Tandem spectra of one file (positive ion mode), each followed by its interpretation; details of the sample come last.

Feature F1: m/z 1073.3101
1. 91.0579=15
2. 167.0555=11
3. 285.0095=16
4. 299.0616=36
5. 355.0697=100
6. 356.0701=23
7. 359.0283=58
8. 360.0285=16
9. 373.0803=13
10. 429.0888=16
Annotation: Likely siloxane background ion. (p = 0.95). It comes off at 57.5 min.

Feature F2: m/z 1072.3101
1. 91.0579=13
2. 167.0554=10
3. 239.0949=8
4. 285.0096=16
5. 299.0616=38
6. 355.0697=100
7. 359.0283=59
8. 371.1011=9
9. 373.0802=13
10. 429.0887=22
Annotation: Likely siloxane background ion. (p = 0.95). It comes off at 58.0 min.

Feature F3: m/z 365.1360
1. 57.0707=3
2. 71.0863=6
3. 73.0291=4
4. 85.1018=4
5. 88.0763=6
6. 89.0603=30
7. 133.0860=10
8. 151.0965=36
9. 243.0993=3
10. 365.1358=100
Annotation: Best ion formula, uncertain: C20H22NaO5+. (p = 0.66). It comes off at 58.1 min.
Peak formulas, by exact mass: 57.0707 C4H9+; 71.0863 C5H11+; 73.0291 C3H5O2+; 85.1018 C6H13+; 151.0965 C6H15O4+; 243.0993 C13H16NaO3+; 365.1358 C20H22NaO5+ (precursor)

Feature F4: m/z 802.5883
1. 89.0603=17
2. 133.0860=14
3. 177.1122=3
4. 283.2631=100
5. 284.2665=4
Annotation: Likely CCCCCCCCCCCCCCCC(=O)OCCOCCOCCOCCOCCOCCOCCOCCOCCOCCOCCOCCO or a close isomer (C40H80O14, [M+NH4]+). Class: Fatty Acyls. (p = 0.72). It comes off at 58.4 min.
Candidates for C40H80O14 [M+NH4]+, with the chance of each: 0.72 CCCCCCCCCCCCCCCC(=O)OCCOCCOCCOCCOCCOCCOCCOCCOCCOCCOCCOCCO; 0.28 other
Peak formulas, by exact mass: 89.0603 C4H9O2+; 133.0860 C6H13O3+; 283.2631 C18H35O2+

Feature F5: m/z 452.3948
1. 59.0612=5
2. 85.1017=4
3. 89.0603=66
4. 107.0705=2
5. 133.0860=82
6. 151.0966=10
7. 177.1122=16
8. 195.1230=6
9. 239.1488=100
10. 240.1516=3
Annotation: Likely CCCCCCCCCCCCCCOCCOCCOCCOCCOCCO or a close isomer (C24H50O6, [M+NH4]+). Class: Organooxygen compounds. (p = 0.74). It comes off at 57.6 min.
Candidates for C24H50O6 [M+NH4]+, with the chance of each: 0.74 CCCCCCCCCCCCCCOCCOCCOCCOCCOCCO; 0.26 other
Peak formulas, by exact mass: 151.0966 C6H15O4+; 195.1230 C8H19O5+; 239.1488 C10H23O6+

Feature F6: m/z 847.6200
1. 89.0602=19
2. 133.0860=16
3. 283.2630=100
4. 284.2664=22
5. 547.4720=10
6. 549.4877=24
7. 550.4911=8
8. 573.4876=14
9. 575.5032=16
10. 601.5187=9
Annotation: Tentatively CCCCCCCCCCCCCCCC(=O)OCCOCCOCCOCCOCCOCCOCCOCCOCCOCCOCCOCCOCCO or a related isomer (C42H84O15, [M+NH4]+). What was isolated is the M+1 isotope of that ion. (p = 0.54). It comes off at 58.4 min.

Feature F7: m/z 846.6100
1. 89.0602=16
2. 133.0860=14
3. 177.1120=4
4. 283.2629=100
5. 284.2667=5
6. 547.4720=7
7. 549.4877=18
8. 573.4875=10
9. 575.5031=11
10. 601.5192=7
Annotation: Likely CCCCCCCCCCCCCCCC(=O)OCCOCCOCCOCCOCCOCCOCCOCCOCCOCCOCCOCCOCCO or a close isomer (C42H84O15, [M+NH4]+). (p = 0.71). It comes off at 58.0 min.
Candidates for C42H84O15 [M+NH4]+, with the chance of each: 0.71 CCCCCCCCCCCCCCCC(=O)OCCOCCOCCOCCOCCOCCOCCOCCOCCOCCOCCOCCOCCO; 0.29 other
Peak formulas, by exact mass: 89.0602 C4H9O2+; 133.0860 C6H13O3+; 177.1120 C8H17O4+; 283.2629 C18H35O2+

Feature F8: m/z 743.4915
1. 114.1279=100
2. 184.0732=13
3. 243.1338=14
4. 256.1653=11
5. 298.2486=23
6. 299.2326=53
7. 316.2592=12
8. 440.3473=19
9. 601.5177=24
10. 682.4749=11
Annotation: Best ion formula, uncertain: C38H72NaO12+. This ion alone may not settle the call. It comes off at 57.7 min.

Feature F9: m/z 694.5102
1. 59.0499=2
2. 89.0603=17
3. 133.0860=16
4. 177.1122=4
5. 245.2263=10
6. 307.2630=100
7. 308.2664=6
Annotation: Likely formula C36H68O11 ([M+NH4]+, ion C36H72NO11+). Class: Fatty Acyls. (p = 0.84). It comes off at 58.2 min.
Candidates for C36H68O11 [M+NH4]+, with the chance of each: 0.20 CCCCCC=CCC=CCCCCCCCC(=O)OCCOCCOCCOCCOCCOCCOCCOCCOCCO (in silico); 0.80 other
Peak formulas, by exact mass: 89.0603 C4H9O2+; 133.0860 C6H13O3+; 245.2263 C18H29+; 307.2630 C20H35O2+

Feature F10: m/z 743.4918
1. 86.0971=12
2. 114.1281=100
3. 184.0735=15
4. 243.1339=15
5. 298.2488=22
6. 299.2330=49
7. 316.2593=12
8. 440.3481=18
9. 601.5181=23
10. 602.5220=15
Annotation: By mass alone: 114.1281 C7H16N+, 86.0971 C5H12N+. Formula: undetermined. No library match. It comes off at 58.0 min.

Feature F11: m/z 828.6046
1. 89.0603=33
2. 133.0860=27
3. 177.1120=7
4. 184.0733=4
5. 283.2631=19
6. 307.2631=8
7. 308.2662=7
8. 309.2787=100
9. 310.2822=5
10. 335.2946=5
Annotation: Tentatively CCCCCCCCC=CCCCCCCCC(=O)OCCOCCOCCOCCOCCOCCOCCOCCOCCOCCOCCOCCO or a related isomer (C42H82O14, [M+NH4]+). (p = 0.65). It comes off at 58.2 min.
Candidates for C42H82O14 [M+NH4]+, with the chance of each: 0.65 CCCCCCCCC=CCCCCCCCC(=O)OCCOCCOCCOCCOCCOCCOCCOCCOCCOCCOCCOCCO; 0.35 other
Peak formulas, by exact mass: 89.0603 C4H9O2+; 133.0860 C6H13O3+; 177.1120 C8H17O4+; 283.2631 C18H35O2+; 307.2631 C20H35O2+; 309.2787 C20H37O2+; 335.2946 C22H39O2+

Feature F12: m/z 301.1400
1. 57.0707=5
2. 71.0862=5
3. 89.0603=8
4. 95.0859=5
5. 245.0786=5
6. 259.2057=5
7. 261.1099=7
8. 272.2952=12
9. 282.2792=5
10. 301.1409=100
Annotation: Best ion formula, uncertain: C13H21N2O6+. The call may need more than this one scan. (p = 0.67). It comes off at 57.2 min.
Peak formulas, by exact mass: 57.0707 C4H9+; 71.0862 C5H11+; 89.0603 C4H9O2+; 95.0859 C7H11+; 245.0786 C9H13N2O6+ (loss of C4H8); 261.1099 C10H17N2O6+ (loss of C3H4); 301.1409 C13H21N2O6+ (precursor)

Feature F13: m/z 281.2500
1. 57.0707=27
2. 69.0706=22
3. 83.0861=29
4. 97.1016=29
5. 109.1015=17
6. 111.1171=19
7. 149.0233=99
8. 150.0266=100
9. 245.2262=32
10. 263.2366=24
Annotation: By mass alone: 83.0861 C6H11+, 69.0706 C5H9+, 57.0707 C4H9+. Formula: undetermined. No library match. It comes off at 57.7 min.

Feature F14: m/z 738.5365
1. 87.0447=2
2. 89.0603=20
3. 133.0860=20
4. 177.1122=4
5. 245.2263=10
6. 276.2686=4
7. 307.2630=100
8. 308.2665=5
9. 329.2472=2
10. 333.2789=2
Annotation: Likely CCCCCC=CCC=CCCCCCCCC(=O)OCCOCCOCCOCCOCCOCCOCCOCCOCCOCCO or a close isomer (C38H72O12, [M+NH4]+). (p = 0.71). It comes off at 58.0 min.
Candidates for C38H72O12 [M+NH4]+, with the chance of each: 0.71 CCCCCC=CCC=CCCCCCCCC(=O)OCCOCCOCCOCCOCCOCCOCCOCCOCCOCCO; 0.29 other
Peak formulas, by exact mass: 89.0603 C4H9O2+; 133.0860 C6H13O3+; 177.1122 C8H17O4+; 245.2263 C18H29+; 276.2686 C19H34N+; 307.2630 C20H35O2+

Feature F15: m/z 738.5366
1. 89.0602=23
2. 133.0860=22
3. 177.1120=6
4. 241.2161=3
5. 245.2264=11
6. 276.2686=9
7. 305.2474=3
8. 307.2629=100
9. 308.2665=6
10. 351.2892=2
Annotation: Likely CCCCCC=CCC=CCCCCCCCC(=O)OCCOCCOCCOCCOCCOCCOCCOCCOCCOCCO or a close isomer (C38H72O12, [M+NH4]+). (p = 0.71). It comes off at 57.7 min.
Candidates for C38H72O12 [M+NH4]+, with the chance of each: 0.71 CCCCCC=CCC=CCCCCCCCC(=O)OCCOCCOCCOCCOCCOCCOCCOCCOCCOCCO; 0.29 other
Peak formulas, by exact mass: 89.0602 C4H9O2+; 133.0860 C6H13O3+; 177.1120 C8H17O4+; 245.2264 C18H29+; 276.2686 C19H34N+; 307.2629 C20H35O2+

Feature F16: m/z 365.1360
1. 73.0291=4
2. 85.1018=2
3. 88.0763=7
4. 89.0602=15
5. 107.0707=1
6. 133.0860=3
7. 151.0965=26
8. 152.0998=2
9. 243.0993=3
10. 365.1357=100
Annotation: Tentatively Di(propylene glycol) dibenzoate, CC(COCC(C)OC(=O)c1ccccc1)OC(=O)c1ccccc1 (C20H22O5, [M+Na]+). Class: Benzene and substituted derivatives. This ion alone may not settle the call. (p = 0.61). It comes off at 57.8 min.
Peak formulas, by exact mass: 73.0291 C3H5O2+; 85.1018 C6H13+; 107.0707 C4H11O3+; 151.0965 C6H15O4+; 243.0993 C13H16NaO3+; 365.1357 C20H22NaO5+ (precursor)

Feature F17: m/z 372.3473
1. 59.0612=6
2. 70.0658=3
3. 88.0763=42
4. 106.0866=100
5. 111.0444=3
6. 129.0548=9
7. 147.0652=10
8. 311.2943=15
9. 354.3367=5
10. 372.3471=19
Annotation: Likely N,N-bis(2-hydroxyethyl)octadecanamide, CCCCCCCCCCCCCCCCCC(=O)N(CCO)CCO or a close isomer (C22H45NO3, [M+H]+). Class: Fatty Acyls. (p = 0.76). It comes off at 57.8 min.
Candidates for C22H45NO3 [M+H]+, with the chance of each: 0.76 N,N-bis(2-hydroxyethyl)octadecanamide, CCCCCCCCCCCCCCCCCC(=O)N(CCO)CCO; 0.24 other
Peak formulas, by exact mass: 88.0763 C4H10NO+; 106.0866 C4H12NO2+; 129.0548 C6H9O3+; 311.2943 C20H39O2+ (loss of C2H7NO); 354.3367 C22H44NO2+ (loss of H2O); 372.3471 C22H46NO3+ (precursor)

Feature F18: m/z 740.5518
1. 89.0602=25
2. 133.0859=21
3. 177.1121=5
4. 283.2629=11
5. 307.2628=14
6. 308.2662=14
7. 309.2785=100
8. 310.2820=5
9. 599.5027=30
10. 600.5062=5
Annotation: Likely formula C38H74O12 ([M+NH4]+, ion C38H78NO12+). (p = 0.78). It comes off at 58.3 min.
Candidates for C38H74O12 [M+NH4]+, with the chance of each: 0.16 CCCCCCCCC=CCCCCCCCC(=O)OCCOCCOCCOCCOCCOCCOCCOCCOCCOCCO (in silico); 0.84 other
Peak formulas, by exact mass: 89.0602 C4H9O2+; 133.0859 C6H13O3+; 177.1121 C8H17O4+; 283.2629 C18H35O2+; 307.2628 C20H35O2+; 309.2785 C20H37O2+

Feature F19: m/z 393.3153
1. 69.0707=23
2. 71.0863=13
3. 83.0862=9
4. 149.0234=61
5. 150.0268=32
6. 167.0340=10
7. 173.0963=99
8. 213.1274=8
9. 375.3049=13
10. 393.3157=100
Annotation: Best ion formula, uncertain: C28H41O+. (p = 0.79). It comes off at 58.4 min.
Peak formulas, by exact mass: 69.0707 C5H9+; 71.0863 C5H11+; 83.0862 C6H11+; 173.0963 C12H13O+; 213.1274 C15H17O+; 375.3049 C28H39+ (loss of H2O); 393.3157 C28H41O+ (precursor)

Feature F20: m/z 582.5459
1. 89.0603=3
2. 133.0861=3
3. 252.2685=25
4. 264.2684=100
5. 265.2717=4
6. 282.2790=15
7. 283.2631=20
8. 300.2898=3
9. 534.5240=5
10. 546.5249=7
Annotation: Probably Cer 36:1;O3, C36H71NO4, as [M+H]+. (p = 0.90). It comes off at 57.8 min.
Peak formulas, by exact mass: 252.2685 C17H34N+; 264.2684 C18H34N+; 282.2790 C18H36NO+; 283.2631 C18H35O2+; 534.5240 C35H68NO2+ (loss of CH4O2); 546.5249 C36H68NO2+ (loss of 2 H2O)

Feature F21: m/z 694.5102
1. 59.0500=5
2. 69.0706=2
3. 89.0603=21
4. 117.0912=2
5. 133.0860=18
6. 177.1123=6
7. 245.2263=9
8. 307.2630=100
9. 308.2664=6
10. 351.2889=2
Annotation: Likely formula C36H68O11 ([M+NH4]+, ion C36H72NO11+). Class: Fatty Acyls. (p = 0.83). It comes off at 57.7 min.
Candidates for C36H68O11 [M+NH4]+, with the chance of each: 0.20 CCCCCC=CCC=CCCCCCCCC(=O)OCCOCCOCCOCCOCCOCCOCCOCCOCCO (in silico); 0.80 other
Peak formulas, by exact mass: 59.0500 C3H7O+; 89.0603 C4H9O2+; 133.0860 C6H13O3+; 177.1123 C8H17O4+; 245.2263 C18H29+; 307.2630 C20H35O2+

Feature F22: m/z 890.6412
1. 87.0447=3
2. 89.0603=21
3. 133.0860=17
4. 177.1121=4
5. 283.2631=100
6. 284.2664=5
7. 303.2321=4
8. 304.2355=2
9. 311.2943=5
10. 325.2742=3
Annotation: Likely CCCCCCCCCCCCCCCC(=O)OCCOCCOCCOCCOCCOCCOCCOCCOCCOCCOCCOCCOCCOCCO or a close isomer (C44H88O16, [M+NH4]+). (p = 0.73). It comes off at 57.9 min.
Candidates for C44H88O16 [M+NH4]+, with the chance of each: 0.73 CCCCCCCCCCCCCCCC(=O)OCCOCCOCCOCCOCCOCCOCCOCCOCCOCCOCCOCCOCCOCCO; 0.27 other
Peak formulas, by exact mass: 89.0603 C4H9O2+; 133.0860 C6H13O3+; 177.1121 C8H17O4+; 283.2631 C18H35O2+; 311.2943 C20H39O2+

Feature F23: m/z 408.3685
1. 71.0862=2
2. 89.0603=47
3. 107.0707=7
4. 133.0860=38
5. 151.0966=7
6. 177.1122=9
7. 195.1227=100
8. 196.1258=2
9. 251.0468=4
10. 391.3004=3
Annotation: Tentatively 2-[2-[2-(2-tetradecoxyethoxy)ethoxy]ethoxy]ethanol, CCCCCCCCCCCCCCOCCOCCOCCOCCO or a related isomer (C22H46O5, [M+NH4]+). Class: Organooxygen compounds. (p = 0.63). It comes off at 57.5 min.
Candidates for C22H46O5 [M+NH4]+, with the chance of each: 0.63 2-[2-[2-(2-tetradecoxyethoxy)ethoxy]ethoxy]ethanol, CCCCCCCCCCCCCCOCCOCCOCCOCCO; 0.37 other
Peak formulas, by exact mass: 107.0707 C4H11O3+; 151.0966 C6H15O4+; 195.1227 C8H19O5+

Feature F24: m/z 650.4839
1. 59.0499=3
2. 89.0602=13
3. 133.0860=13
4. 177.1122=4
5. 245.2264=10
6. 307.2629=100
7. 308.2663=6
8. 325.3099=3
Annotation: Likely formula C34H64O10 ([M+NH4]+, ion C34H68NO10+). Class: Fatty Acyls. (p = 0.90). It comes off at 57.6 min.
Candidates for C34H64O10 [M+NH4]+, with the chance of each: 0.19 CCCCCC=CCC=CCCCCCCCC(=O)OCCOCCOCCOCCOCCOCCOCCOCCO (in silico); 0.81 other
Peak formulas, by exact mass: 245.2264 C18H29+; 307.2629 C20H35O2+

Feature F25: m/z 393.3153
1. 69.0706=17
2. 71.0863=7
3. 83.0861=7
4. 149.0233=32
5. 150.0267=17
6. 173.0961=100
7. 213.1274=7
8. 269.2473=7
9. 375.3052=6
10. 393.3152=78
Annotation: Best ion formula, uncertain: C28H41O+. (p = 0.79). It comes off at 57.5 min.
Peak formulas, by exact mass: 69.0706 C5H9+; 71.0863 C5H11+; 83.0861 C6H11+; 173.0961 C12H13O+; 213.1274 C15H17O+; 375.3052 C28H39+ (loss of H2O); 393.3152 C28H41O+ (precursor)

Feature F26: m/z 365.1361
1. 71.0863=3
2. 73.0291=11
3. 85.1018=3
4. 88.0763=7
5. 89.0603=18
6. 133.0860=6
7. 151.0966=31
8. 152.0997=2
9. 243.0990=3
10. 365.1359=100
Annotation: Tentatively Di(propylene glycol) dibenzoate, CC(COCC(C)OC(=O)c1ccccc1)OC(=O)c1ccccc1 (C20H22O5, [M+Na]+). Class: Benzene and substituted derivatives. This ion alone may not settle the call. (p = 0.59). It comes off at 57.2 min.
Peak formulas, by exact mass: 71.0863 C5H11+; 73.0291 C3H5O2+; 85.1018 C6H13+; 151.0966 C6H15O4+; 243.0990 C13H16NaO3+; 365.1359 C20H22NaO5+ (precursor)

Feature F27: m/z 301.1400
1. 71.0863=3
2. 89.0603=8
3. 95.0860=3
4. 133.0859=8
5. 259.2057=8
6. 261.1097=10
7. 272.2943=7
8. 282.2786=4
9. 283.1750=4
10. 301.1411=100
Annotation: Best ion formula, uncertain: C13H21N2O6+. The call may need more than this one scan. (p = 0.59). It comes off at 57.5 min.
Peak formulas, by exact mass: 71.0863 C5H11+; 89.0603 C4H9O2+; 95.0860 C7H11+; 133.0859 C6H13O3+; 261.1097 C10H17N2O6+ (loss of C3H4); 301.1411 C13H21N2O6+ (precursor)

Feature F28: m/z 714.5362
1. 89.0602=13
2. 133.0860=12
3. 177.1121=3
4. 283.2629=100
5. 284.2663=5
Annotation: Likely CCCCCCCCCCCCCCCC(=O)OCCOCCOCCOCCOCCOCCOCCOCCOCCOCCO or a close isomer (C36H72O12, [M+NH4]+). Class: Fatty Acyls. (p = 0.74). It comes off at 58.4 min.
Candidates for C36H72O12 [M+NH4]+, with the chance of each: 0.74 CCCCCCCCCCCCCCCC(=O)OCCOCCOCCOCCOCCOCCOCCOCCOCCOCCO; 0.26 other
Peak formulas, by exact mass: 89.0602 C4H9O2+; 133.0860 C6H13O3+; 283.2629 C18H35O2+

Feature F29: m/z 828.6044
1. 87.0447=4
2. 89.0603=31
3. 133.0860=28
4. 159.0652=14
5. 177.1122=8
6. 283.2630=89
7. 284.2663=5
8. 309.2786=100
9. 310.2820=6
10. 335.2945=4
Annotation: Tentatively CCCCCCCCC=CCCCCCCCC(=O)OCCOCCOCCOCCOCCOCCOCCOCCOCCOCCOCCOCCO or a related isomer (C42H82O14, [M+NH4]+). (p = 0.62). It comes off at 58.5 min.
Candidates for C42H82O14 [M+NH4]+, with the chance of each: 0.62 CCCCCCCCC=CCCCCCCCC(=O)OCCOCCOCCOCCOCCOCCOCCOCCOCCOCCOCCOCCO; 0.38 other
Peak formulas, by exact mass: 87.0447 C4H7O2+; 89.0603 C4H9O2+; 133.0860 C6H13O3+; 159.0652 C7H11O4+; 177.1122 C8H17O4+; 283.2630 C18H35O2+; 309.2786 C20H37O2+; 335.2945 C22H39O2+

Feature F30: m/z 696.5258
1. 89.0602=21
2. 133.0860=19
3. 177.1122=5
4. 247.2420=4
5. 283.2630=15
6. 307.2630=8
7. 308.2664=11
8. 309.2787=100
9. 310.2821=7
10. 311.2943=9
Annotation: Tentatively CCCCCCCCC=CCCCCCCCC(=O)OCCOCCOCCOCCOCCOCCOCCOCCOCCO or a related isomer (C36H70O11, [M+NH4]+). Class: Fatty Acyls. (p = 0.62). It comes off at 58.5 min.
Candidates for C36H70O11 [M+NH4]+, with the chance of each: 0.62 CCCCCCCCC=CCCCCCCCC(=O)OCCOCCOCCOCCOCCOCCOCCOCCOCCO; 0.38 other
Peak formulas, by exact mass: 89.0602 C4H9O2+; 133.0860 C6H13O3+; 177.1122 C8H17O4+; 283.2630 C18H35O2+; 307.2630 C20H35O2+; 309.2787 C20H37O2+; 311.2943 C20H39O2+

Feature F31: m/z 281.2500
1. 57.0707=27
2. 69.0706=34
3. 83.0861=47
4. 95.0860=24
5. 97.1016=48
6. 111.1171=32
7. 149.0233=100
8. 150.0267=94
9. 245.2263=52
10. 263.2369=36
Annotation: By mass alone: 83.0861 C6H11+, 69.0706 C5H9+, 57.0707 C4H9+. Formula: undetermined. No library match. It comes off at 57.3 min.

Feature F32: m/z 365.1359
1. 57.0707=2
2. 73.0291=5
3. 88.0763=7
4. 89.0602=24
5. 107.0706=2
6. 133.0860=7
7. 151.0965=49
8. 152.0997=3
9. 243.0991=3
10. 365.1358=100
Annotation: Tentatively Di(propylene glycol) dibenzoate, CC(COCC(C)OC(=O)c1ccccc1)OC(=O)c1ccccc1 (C20H22O5, [M+Na]+). Class: Benzene and substituted derivatives. This ion alone may not settle the call. (p = 0.60). It comes off at 57.5 min.
Peak formulas, by exact mass: 73.0291 C3H5O2+; 151.0965 C6H15O4+; 243.0991 C13H16NaO3+; 365.1358 C20H22NaO5+ (precursor)

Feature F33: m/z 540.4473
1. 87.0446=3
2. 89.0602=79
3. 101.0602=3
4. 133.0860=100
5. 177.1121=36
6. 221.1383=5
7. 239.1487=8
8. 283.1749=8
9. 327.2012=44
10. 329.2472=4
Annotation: Tentatively CCCCCCCCCCCCCCOCCOCCOCCOCCOCCOCCOCCO or a related isomer (C28H58O8, [M+NH4]+). Class: Organooxygen compounds. (p = 0.60). It comes off at 57.2 min.
Candidates for C28H58O8 [M+NH4]+, with the chance of each: 0.60 CCCCCCCCCCCCCCOCCOCCOCCOCCOCCOCCOCCO; 0.40 other
Peak formulas, by exact mass: 239.1487 C10H23O6+; 283.1749 C12H27O7+; 327.2012 C14H31O8+

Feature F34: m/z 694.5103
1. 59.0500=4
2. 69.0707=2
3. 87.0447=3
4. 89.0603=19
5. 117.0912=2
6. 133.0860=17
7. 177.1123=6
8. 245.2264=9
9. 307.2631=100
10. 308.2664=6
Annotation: Likely formula C36H68O11 ([M+NH4]+, ion C36H72NO11+). Class: Fatty Acyls. (p = 0.84). It comes off at 57.4 min.
Candidates for C36H68O11 [M+NH4]+, with the chance of each: 0.20 CCCCCC=CCC=CCCCCCCCC(=O)OCCOCCOCCOCCOCCOCCOCCOCCOCCO (in silico); 0.80 other
Peak formulas, by exact mass: 59.0500 C3H7O+; 89.0603 C4H9O2+; 133.0860 C6H13O3+; 177.1123 C8H17O4+; 245.2264 C18H29+; 307.2631 C20H35O2+

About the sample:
Species: Aspergillus nidulans
Mass spectrometer: Q Exactive
Preparation in this study: Organic solvent extracts of fungal cultures analysed by LC-MS/MS on a Q Exactive.
Strain: FGSC A4
Genotype: rpdA knockdown
Extract: organic solvent extract
Data set: Effect of HDAC inhibition on metabolome of Aspergillus nidulans and discovery of many aspercryptins
Repository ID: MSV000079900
